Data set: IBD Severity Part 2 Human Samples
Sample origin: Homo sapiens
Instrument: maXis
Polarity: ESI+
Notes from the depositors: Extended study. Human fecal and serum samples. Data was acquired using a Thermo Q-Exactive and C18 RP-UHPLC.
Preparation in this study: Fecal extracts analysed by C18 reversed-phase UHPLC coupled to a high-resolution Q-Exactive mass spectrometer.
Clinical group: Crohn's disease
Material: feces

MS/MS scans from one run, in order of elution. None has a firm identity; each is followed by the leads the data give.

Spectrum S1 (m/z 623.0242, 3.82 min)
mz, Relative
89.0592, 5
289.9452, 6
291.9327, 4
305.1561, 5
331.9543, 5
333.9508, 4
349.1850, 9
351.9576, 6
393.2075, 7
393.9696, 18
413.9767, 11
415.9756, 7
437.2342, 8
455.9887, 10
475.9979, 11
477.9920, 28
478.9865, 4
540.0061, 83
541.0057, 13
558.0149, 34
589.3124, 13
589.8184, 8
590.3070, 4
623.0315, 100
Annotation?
Reads as inorganic or metal-containing ion.

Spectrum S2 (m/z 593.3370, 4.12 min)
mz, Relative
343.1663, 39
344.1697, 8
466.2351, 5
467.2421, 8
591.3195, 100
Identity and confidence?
Best ion formula, uncertain: C33H45N4O6+. This scan alone may not settle the call.

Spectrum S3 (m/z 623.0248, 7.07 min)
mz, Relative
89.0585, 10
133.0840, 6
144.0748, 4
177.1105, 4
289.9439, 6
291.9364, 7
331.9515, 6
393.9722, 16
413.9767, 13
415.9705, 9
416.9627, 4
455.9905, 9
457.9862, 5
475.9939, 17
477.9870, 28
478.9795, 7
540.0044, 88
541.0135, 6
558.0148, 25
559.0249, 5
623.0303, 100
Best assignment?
Reads as inorganic or metal-containing ion.
